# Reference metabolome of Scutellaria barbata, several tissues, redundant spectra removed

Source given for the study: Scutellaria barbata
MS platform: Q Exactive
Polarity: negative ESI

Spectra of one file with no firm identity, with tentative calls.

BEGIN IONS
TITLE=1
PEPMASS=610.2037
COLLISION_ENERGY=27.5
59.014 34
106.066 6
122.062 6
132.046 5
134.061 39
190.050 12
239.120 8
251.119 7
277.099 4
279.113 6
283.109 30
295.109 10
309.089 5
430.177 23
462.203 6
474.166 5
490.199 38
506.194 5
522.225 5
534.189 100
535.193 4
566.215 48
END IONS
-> Likely formula C30H33N3O11 ([M-H]-, ion C30H32N3O11-). Estimated probability 0.74.
Fragment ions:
- 566.215 C29H32N3O9- (CO2 lost)
- 534.189 C28H28N3O8- (C2H4O3 lost)
- 522.225 C28H32N3O7- (C2O4 lost)
- 506.194 C27H28N3O7-
- 490.199 C27H28N3O6-
- 462.203 C26H28N3O5-
- 430.177 C25H24N3O4-
- 309.089 C17H13N2O4-
- 295.109 C17H15N2O3-
- 283.109 C16H15N2O3-
- 279.113 C17H15N2O2-
- 277.099 C17H13N2O2-
- 251.119 C16H15N2O-
- 239.120 C15H15N2O-
- 190.050 C10H8NO3-
- 134.061 C8H8NO-
- 132.046 C8H6NO-
- 122.062 C7H8NO-
- 106.066 C7H8N-
- 59.014 C2H3O2-

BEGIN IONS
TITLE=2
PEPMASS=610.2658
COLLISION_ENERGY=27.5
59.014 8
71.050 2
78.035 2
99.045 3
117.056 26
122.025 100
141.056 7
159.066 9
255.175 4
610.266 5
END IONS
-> Likely formula C33H41NO10 ([M-H]-, ion C33H40NO10-). Estimated probability 0.72.
Fragment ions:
- 610.266 C33H40NO10- (precursor)
- 159.066 C7H11O4-
- 141.056 C7H9O3-
- 122.025 C6H4NO2-
- 117.056 C5H9O3-
- 59.014 C2H3O2-

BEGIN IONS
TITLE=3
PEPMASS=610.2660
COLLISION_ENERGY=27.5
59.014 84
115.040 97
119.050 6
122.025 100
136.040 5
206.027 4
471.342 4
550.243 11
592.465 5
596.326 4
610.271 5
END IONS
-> Fragments with one fitting formula: 115.040 C5H7O3-, 59.014 C2H3O2-.

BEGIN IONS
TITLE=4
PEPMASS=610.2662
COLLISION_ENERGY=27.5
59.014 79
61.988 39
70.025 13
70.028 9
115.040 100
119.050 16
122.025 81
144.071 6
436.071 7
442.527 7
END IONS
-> Fragments with one fitting formula: 115.040 C5H7O3-, 59.014 C2H3O2-.

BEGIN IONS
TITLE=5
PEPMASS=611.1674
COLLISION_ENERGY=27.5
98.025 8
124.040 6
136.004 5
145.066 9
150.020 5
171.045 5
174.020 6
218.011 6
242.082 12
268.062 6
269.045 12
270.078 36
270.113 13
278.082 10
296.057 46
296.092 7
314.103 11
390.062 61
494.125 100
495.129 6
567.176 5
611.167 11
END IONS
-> Formula candidates: C33H27N2O10- 0.37. Fragments with one fitting formula: 124.040 C6H6NO2-, 98.025 C4H4NO2-.

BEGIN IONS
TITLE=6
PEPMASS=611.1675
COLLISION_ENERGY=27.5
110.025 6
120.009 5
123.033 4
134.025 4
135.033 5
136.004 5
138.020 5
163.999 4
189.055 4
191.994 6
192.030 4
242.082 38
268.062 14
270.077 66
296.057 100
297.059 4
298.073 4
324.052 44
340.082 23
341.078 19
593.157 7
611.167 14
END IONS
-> Formula candidates: C33H27N2O10- 0.65. Top candidate: [M-H]- of C33H28N2O10. Under C33H27N2O10-: fragments: 593.157 C33H25N2O9-, 341.078 C17H13N2O6-, 340.082 C18H14NO6-, 324.052 C17H10NO6-, 298.073 C16H12NO5-, 296.057 C16H10NO5-, 270.077 C15H12NO4-, 268.062 C15H10NO4-, 242.082 C14H12NO3-, 192.030 C9H6NO4-, 189.055 C11H9O3-, 138.020 C6H4NO3-, 134.025 C7H4NO2-, 110.025 C5H4NO2-.

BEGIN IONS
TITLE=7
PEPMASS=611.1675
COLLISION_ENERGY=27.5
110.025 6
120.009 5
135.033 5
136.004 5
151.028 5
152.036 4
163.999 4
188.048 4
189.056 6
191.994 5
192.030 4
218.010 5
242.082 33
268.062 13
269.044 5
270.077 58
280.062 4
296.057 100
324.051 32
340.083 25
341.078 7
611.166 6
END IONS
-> Formula candidates: C33H27N2O10- 0.67. Top candidate: [M-H]- of C33H28N2O10. Under C33H27N2O10-: peaks explained: 341.078 C17H13N2O6-, 340.083 C18H14NO6-, 324.051 C17H10NO6-, 296.057 C16H10NO5-, 280.062 C16H10NO4-, 270.077 C15H12NO4-, 268.062 C15H10NO4-, 242.082 C14H12NO3-, 189.056 C11H9O3-, 152.036 C7H6NO3-, 110.025 C5H4NO2-.

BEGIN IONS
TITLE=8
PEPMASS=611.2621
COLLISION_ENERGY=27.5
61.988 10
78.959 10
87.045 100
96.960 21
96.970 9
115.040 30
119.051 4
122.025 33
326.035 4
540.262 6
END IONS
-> Fragments with one fitting formula: 115.040 C5H7O3-, 87.045 C4H7O2-.

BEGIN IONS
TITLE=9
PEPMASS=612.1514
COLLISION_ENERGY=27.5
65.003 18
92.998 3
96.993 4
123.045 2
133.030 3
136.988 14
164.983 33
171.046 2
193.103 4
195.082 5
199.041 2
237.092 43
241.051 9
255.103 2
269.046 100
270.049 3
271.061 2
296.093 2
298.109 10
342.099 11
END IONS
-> Tentative composition C33H26NO11-. Estimated probability 0.89.
Fragment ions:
- 342.099 C18H16NO6-
- 298.109 C17H16NO4-
- 269.046 C15H9O5-
- 241.051 C14H9O4-
- 237.092 C16H13O2-
- 195.082 C14H11O-
- 193.103 C15H13-
- 96.993 C4HO3-
- 65.003 C4HO-

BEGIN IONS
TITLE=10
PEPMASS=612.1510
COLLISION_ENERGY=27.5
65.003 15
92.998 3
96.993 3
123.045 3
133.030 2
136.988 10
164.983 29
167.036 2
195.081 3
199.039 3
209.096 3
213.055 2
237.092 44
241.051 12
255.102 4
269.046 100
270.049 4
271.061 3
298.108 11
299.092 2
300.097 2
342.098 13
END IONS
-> Tentative composition C33H26NO11-. Estimated probability 0.89.
Fragment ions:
- 342.098 C18H16NO6-
- 298.108 C17H16NO4-
- 269.046 C15H9O5-
- 241.051 C14H9O4-
- 237.092 C16H13O2-
- 65.003 C4HO-

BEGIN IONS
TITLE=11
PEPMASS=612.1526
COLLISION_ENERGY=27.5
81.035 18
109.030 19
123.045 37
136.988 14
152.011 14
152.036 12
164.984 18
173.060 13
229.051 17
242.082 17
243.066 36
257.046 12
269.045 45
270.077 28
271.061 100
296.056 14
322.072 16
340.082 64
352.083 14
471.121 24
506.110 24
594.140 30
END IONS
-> Fragments with one fitting formula: 123.045 C7H7O2-, 109.030 C6H5O2-, 81.035 C5H5O-.

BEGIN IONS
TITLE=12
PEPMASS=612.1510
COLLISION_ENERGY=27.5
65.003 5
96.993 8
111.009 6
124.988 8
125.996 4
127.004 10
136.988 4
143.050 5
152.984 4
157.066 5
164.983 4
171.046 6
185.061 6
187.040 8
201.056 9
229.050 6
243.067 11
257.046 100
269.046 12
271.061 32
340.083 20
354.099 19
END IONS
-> Formula candidates: C33H26NO11- 0.72. Top candidate: [M-H]- of C33H27NO11. Under C33H26NO11-: peaks explained: 354.099 C19H16NO6-, 340.083 C18H14NO6-, 271.061 C15H11O5-, 269.046 C15H9O5-, 257.046 C14H9O5-, 243.067 C14H11O4-, 229.050 C13H9O4-, 201.056 C12H9O3-, 187.040 C11H7O3-, 185.061 C12H9O2-, 171.046 C11H7O2-, 157.066 C11H9O-, 143.050 C10H7O-, 127.004 C5H3O4-, 111.009 C5H3O3-, 96.993 C4HO3-, 65.003 C4HO-.

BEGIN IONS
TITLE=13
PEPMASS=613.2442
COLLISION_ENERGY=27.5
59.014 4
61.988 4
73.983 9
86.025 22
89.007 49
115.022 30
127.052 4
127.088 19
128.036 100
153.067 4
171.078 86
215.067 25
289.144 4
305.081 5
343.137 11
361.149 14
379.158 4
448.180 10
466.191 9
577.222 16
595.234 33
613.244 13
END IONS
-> Formula candidates: C28H41N2O11S- 0.16. Mass differences fit H2O to 595.234. Fragments with one fitting formula: 171.078 C7H11N2O3-, 128.036 C5H6NO3-, 127.088 C6H11N2O-, 86.025 C3H4NO2-.

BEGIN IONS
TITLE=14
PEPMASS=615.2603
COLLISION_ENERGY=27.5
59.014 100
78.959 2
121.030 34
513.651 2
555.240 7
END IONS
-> Tentative composition C36H39O9-. Estimated probability 0.73.
Fragment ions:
- 555.240 C34H35O7- (C2H4O2 lost)
- 121.030 C7H5O2-
- 59.014 C2H3O2-

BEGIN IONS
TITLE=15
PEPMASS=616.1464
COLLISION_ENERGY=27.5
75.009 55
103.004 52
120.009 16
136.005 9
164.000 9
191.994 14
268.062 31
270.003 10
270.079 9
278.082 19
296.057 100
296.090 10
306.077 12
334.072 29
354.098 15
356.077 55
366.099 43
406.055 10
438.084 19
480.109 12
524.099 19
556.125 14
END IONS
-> Formula candidates: C32H26NO12- 0.70. Top candidate: [M-H]- of C32H27NO12. Under C32H26NO12-: assigned ions: 556.125 C30H22NO10-, 524.099 C29H18NO9-, 480.109 C28H18NO7-, 438.084 C22H16NO9-, 366.099 C20H16NO6-, 356.077 C18H14NO7-, 354.098 C19H16NO6-, 334.072 C19H12NO5-, 306.077 C18H12NO4-, 296.057 C16H10NO5-, 278.082 C17H12NO3-, 270.079 C15H12NO4-, 268.062 C15H10NO4-, 103.004 C3H3O4-, 75.009 C2H3O3-. Mass differences fit C2H4O2 to 556.125.

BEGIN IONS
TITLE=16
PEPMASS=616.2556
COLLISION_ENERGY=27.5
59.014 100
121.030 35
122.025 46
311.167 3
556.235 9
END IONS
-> Likely formula C35H39NO9 ([M-H]-, ion C35H38NO9-). Likely class: Prenol lipids. Estimated probability 0.86.
Structure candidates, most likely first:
- 8% Barbatellarines B, CC(=O)OC(CC1=CC(=O)OC1)C1(C)C2CCC=C(C)C2(C)C(OC(=O)c2cccnc2)C(OC(=O)c2ccccc2)C1(C)O as [M-H]-
- 5% CC(=O)OC1CC2(COC(=O)C2)OC2(C)C(OC(=O)c3ccccc3)C(OC(=O)c3cccnc3)C3(C)C(C)=CCCC3C12C as [M-H]-
- 3% CC(=O)OC(CC1=C(O)C(=O)OC1)C1(C)C(C)C(OC(=O)c2ccccc2)C(OC(=O)c2cccnc2)C2(C)C(C)=CCCC21 as [M-H]- (in silico)
- 3% Scutebarbatine Y, CC1=CCCC2C1(C)C(OC(=O)c1ccccc1)C(OC(=O)c1cccnc1)C(C)(O)C2(C)C=CC1=CC(=O)OC1 as [M+CH3COO]-
- 81% something else
Fragment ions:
- 556.235 C33H34NO7- (C2H4O2 lost)
- 122.025 C6H4NO2-
- 121.030 C7H5O2-
- 59.014 C2H3O2-

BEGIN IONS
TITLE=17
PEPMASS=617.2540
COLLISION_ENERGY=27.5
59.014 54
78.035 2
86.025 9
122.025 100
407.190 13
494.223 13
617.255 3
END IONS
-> Formula candidates: C31H41N2O9S- 0.10. Fragments with one fitting formula: 86.025 C3H4NO2-, 59.014 C2H3O2-.

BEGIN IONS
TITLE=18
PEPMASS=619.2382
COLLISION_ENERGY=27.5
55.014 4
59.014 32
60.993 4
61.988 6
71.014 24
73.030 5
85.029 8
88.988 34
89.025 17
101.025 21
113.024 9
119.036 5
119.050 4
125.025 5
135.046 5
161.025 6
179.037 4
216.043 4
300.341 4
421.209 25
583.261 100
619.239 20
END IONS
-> Mass differences fit HCl to 583.261. Fragments with one fitting formula: 119.036 C4H7O4-, 113.024 C5H5O3-, 101.025 C4H5O3-, 89.025 C3H5O3-, 85.029 C4H5O2-, 73.030 C3H5O2-, 71.014 C3H3O2-, 59.014 C2H3O2-. Possible markers: 89.025 (lactate).

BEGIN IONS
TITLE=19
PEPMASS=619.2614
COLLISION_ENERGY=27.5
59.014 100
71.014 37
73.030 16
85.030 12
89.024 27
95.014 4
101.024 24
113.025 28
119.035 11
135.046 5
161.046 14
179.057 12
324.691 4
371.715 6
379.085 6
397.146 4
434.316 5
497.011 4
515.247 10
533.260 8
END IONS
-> Likely formula C28H44O15 ([M-H]-, ion C28H43O15-). Estimated probability 0.74.
Fragment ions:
- 533.260 C25H41O12- (C3H2O3 lost)
- 179.057 C6H11O6-
- 161.046 C6H9O5-
- 135.046 C8H7O2-
- 119.035 C4H7O4-
- 113.025 C5H5O3-
- 101.024 C4H5O3-
- 95.014 C5H3O2-
- 89.024 C3H5O3-
- 85.030 C4H5O2-
- 73.030 C3H5O2-
- 71.014 C3H3O2-
- 59.014 C2H3O2-

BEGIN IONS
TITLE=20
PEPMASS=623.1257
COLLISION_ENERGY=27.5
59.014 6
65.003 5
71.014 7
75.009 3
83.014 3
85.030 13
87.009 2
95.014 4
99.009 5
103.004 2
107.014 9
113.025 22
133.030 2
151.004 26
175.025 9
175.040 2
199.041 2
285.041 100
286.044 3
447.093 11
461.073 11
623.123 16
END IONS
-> Tentatively Luteolin 7-glucuronide-3'-glucoside, O=C(O)C1OC(Oc2cc(O)c3c(=O)cc(-c4ccc(O)c(OC5OC(CO)C(O)C(O)C5O)c4)oc3c2)C(O)C(O)C1O or a related isomer (C27H28O17, [M-H]-). Likely class: Flavonoids. Estimated probability 0.53.
Structure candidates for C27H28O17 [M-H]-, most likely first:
- 30% Luteolin 4'-glucoside 7-galacturonide, O=C(O)C1OC(Oc2cc(O)c3c(=O)cc(-c4ccc(OC5OC(CO)C(O)C(O)C5O)c(O)c4)oc3c2)C(O)C(O)C1O
- 14% O=C(O)C1OC(Oc2cc(-c3cc(=O)c4c(O)cc(OC5OC(CO)C(O)C(O)C5O)cc4o3)ccc2O)C(O)C(O)C1O
- 9% Luteolin 7-glucuronide-3'-glucoside, O=C(O)C1OC(Oc2cc(O)c3c(=O)cc(-c4ccc(O)c(OC5OC(CO)C(O)C(O)C5O)c4)oc3c2)C(O)C(O)C1O
- 47% something else
Fragment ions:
- 623.123 C27H27O17- (precursor)
- 461.073 C21H17O12-
- 447.093 C21H19O11-
- 285.041 C15H9O6-
- 175.025 C6H7O6-
- 113.025 C5H5O3-
- 99.009 C4H3O3-
- 85.030 C4H5O2-
- 71.014 C3H3O2-
- 65.003 C4HO-
- 59.014 C2H3O2-

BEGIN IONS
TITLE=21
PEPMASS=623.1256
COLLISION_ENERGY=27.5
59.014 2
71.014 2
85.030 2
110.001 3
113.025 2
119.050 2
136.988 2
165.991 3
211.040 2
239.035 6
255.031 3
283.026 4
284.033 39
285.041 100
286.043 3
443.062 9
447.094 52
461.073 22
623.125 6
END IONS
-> Tentatively O=C(O)C1OC(Oc2cc3oc(-c4ccc(O)cc4)cc(=O)c3c(O)c2OC2OC(CO)C(O)C(O)C2O)C(O)C(O)C1O or a related isomer (C27H28O17, [M-H]-). Estimated probability 0.52.
Fragment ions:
- 623.125 C27H27O17- (precursor)
- 461.073 C21H17O12-
- 447.094 C21H19O11-
- 443.062 C21H15O11-
- 285.041 C15H9O6-
- 284.033 C15H8O6-•

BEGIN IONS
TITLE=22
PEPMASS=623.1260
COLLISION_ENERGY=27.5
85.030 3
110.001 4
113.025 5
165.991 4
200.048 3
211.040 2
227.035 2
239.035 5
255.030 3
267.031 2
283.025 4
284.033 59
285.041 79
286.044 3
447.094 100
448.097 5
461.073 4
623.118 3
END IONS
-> Tentatively O=C(O)C1OC(Oc2cc3oc(-c4ccc(O)cc4)cc(=O)c3c(O)c2OC2OC(CO)C(O)C(O)C2O)C(O)C(O)C1O or a related isomer (C27H28O17, [M-H]-). Estimated probability 0.52.
Fragment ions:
- 447.094 C21H19O11-
- 285.041 C15H9O6-
- 284.033 C15H8O6-•
- 113.025 C5H5O3-
